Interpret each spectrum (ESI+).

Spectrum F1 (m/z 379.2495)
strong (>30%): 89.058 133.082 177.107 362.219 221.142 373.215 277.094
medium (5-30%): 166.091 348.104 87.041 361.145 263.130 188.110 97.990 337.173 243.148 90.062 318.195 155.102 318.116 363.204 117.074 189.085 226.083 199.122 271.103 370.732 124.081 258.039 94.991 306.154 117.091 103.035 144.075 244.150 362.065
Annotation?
Ion formula probably C22H35O5+. A better scan would help confirm this. Much of the strong signal is not assigned to this ion. It comes off at 3.3 min.

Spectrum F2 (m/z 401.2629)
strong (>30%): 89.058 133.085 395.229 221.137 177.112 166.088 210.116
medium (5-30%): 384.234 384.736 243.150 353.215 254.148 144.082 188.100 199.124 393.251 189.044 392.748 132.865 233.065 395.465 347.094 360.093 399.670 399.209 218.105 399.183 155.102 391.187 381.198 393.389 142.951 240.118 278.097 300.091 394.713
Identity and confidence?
Ion formula probably C20H37N2O6+. A better scan would help confirm this. Much of the strong signal is not assigned to this ion. It comes off at 3.3 min.

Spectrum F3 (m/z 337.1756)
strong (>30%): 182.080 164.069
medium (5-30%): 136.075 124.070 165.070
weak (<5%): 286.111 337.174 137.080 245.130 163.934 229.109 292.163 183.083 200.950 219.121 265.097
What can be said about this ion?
Ion formula probably C17H25N2O5+. Another ion of the same compound would help confirm this. (p = 0.67). It comes off at 3.3 min.
Annotated peaks: m/z 136.075 C8H10NO+; m/z 182.080 C9H12NO3+; m/z 337.174 precursor

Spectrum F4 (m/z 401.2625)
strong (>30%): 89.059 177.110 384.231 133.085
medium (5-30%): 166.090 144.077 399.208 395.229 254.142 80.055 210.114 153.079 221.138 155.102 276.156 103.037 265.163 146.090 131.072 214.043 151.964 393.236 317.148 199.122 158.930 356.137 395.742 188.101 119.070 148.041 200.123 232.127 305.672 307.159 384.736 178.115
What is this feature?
By mass alone: 119.070 C5H11O3+, 89.059 C4H9O2+. Often a marker: 89.059 (polyethylene glycol unit); isomers are possible. It comes off at 3.4 min.

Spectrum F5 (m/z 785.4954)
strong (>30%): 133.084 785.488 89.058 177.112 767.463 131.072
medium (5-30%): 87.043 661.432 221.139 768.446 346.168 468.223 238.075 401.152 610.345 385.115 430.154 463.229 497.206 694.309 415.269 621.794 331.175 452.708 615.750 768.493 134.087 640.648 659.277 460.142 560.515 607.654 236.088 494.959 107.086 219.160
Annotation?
Ion formula probably C34H74NO18+. The selected precursor is its M+1 isotope peak. It comes off at 3.4 min.

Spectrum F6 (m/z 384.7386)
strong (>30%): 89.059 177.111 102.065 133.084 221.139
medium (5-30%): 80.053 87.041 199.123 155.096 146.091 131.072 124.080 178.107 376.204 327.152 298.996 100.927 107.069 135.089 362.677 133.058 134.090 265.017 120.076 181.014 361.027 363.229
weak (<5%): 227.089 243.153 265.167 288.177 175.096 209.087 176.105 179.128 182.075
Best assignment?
By mass alone: 146.091 C5H12N3O2+, 102.065 C3H8N3O+, 89.059 C4H9O2+. Often a marker: 89.059 (polyethylene glycol unit); isomers are possible. It comes off at 3.4 min.

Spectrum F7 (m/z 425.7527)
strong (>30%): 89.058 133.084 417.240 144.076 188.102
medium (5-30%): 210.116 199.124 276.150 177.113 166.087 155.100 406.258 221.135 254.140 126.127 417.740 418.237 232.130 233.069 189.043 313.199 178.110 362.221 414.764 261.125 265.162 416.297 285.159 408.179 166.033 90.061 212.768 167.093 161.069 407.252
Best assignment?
By mass alone: 144.076 C5H10N3O2+, 126.127 C8H16N+. It comes off at 3.4 min.

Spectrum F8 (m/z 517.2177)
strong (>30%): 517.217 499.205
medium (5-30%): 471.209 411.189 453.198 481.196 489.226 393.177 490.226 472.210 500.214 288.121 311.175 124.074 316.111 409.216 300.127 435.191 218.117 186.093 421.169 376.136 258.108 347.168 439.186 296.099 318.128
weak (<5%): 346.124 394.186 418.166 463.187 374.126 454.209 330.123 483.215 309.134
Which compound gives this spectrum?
Neutral losses: H2O to 499.205, 2 H2O to 481.196, CH2O2 to 471.209, 3 H2O to 463.187. It comes off at 3.4 min.

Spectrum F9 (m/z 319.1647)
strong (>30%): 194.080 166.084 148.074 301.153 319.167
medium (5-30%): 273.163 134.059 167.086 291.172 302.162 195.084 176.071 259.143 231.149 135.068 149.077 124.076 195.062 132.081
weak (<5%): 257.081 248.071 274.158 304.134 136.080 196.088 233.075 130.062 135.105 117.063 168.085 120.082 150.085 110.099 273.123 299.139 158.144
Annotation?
C17H23N2O4+; most likely C17H22N2O4 as [M+H]+. No structure assigned. It comes off at 3.5 min.

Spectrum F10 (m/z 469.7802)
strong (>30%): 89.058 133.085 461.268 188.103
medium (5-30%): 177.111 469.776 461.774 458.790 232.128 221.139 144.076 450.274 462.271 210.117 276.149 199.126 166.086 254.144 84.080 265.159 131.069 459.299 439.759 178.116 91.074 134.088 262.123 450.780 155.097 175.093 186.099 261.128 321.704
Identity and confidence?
By mass alone: 144.076 C5H10N3O2+, 91.074 C4H11O2+, 84.080 C5H10N+. It comes off at 3.5 min.

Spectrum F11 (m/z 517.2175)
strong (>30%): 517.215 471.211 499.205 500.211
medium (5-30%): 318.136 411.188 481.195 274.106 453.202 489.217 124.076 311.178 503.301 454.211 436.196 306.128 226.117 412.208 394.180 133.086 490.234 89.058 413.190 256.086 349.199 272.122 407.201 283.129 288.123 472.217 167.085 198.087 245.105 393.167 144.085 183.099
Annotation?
Neutral losses: H2O to 499.205, 2 H2O to 481.195, CH2O2 to 471.211, CH2O2 + H2O to 453.202. Formula candidates: C26H33N2O9+ (score 0.71, explains 83%). Top candidate: [M+H]+ of C26H32N2O9. Assuming C26H33N2O9+: peaks explained: 499.205 C26H31N2O8+, 481.195 C26H29N2O7+, 471.211 C25H31N2O7+, 453.202 C25H29N2O6+, 436.196 C22H30NO8+, 413.190 C19H29N2O8+, 349.199 C20H29O5+, 311.178 C24H23+, 306.128 C23H16N+, 288.123 C16H18NO4+, 283.129 C13H19N2O5+, 274.106 C15H16NO4+, 245.105 C17H13N2+, 167.085 C13H11+, 133.086 C6H13O3+, 124.076 C7H10NO+. It comes off at 3.5 min.

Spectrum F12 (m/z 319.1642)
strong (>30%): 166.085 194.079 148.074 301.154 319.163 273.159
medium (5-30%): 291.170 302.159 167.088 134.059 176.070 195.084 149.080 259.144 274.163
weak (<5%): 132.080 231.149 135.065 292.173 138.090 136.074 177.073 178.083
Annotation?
Ion formula probably C17H23N2O4+. A better scan would help confirm this. It comes off at 3.5 min.

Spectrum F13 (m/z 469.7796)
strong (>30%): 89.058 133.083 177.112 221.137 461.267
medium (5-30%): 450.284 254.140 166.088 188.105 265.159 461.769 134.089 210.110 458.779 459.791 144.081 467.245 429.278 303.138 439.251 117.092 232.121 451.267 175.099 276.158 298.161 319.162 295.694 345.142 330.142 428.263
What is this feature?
By mass alone: 144.081 C10H10N+, 117.092 C6H13O2+. It comes off at 3.5 min.

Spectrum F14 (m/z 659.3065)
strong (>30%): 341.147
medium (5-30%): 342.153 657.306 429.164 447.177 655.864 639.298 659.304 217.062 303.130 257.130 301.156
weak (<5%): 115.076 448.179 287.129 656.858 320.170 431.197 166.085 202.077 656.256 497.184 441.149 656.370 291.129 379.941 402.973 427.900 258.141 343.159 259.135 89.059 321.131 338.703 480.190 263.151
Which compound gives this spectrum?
C34H44N4NaO8+; most likely C17H22N2O4 as [2M+Na]+. No structure assigned. Another ion of the same compound would help confirm this. (p = 0.89). It comes off at 3.5 min.
Annotated peaks: m/z 217.062 C14H10NaO+; m/z 659.304 precursor

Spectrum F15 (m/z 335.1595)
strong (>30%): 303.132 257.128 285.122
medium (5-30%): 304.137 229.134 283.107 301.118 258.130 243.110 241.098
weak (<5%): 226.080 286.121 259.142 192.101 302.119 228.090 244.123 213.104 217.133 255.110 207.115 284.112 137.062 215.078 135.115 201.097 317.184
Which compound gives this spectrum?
C17H23N2O5+; most likely C17H22N2O5 as [M+H]+. No structure assigned. (p = 0.74). It comes off at 3.5 min.
Annotated peaks: m/z 229.134 C14H17N2O+; m/z 241.098 C14H13N2O2+ (loss of C3H10O3); m/z 257.128 C15H17N2O2+ (loss of C2H6O3); m/z 283.107 C16H15N2O3+ (loss of CH8O2); m/z 285.122 C16H17N2O3+ (loss of CH6O2); m/z 301.118 C16H17N2O4+ (loss of CH6O); m/z 303.132 C16H19N2O4+ (loss of CH4O)

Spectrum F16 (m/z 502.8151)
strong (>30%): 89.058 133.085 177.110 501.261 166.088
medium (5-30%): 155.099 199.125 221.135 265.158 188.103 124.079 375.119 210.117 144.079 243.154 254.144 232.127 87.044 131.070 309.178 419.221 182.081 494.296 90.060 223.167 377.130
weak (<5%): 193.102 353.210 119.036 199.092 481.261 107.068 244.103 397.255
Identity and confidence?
By mass alone: 131.070 C6H11O3+, 87.044 C4H7O2+. It comes off at 3.6 min.

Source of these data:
Sample origin: Homo sapiens
MS platform: maXis impact HD
Preparation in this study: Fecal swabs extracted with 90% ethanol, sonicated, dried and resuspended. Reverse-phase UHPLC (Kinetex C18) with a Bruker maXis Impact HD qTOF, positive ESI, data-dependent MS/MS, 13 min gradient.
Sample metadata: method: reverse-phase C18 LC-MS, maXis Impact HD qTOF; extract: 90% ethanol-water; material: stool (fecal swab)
Study: American Gut Phase 1 - Metabolomics
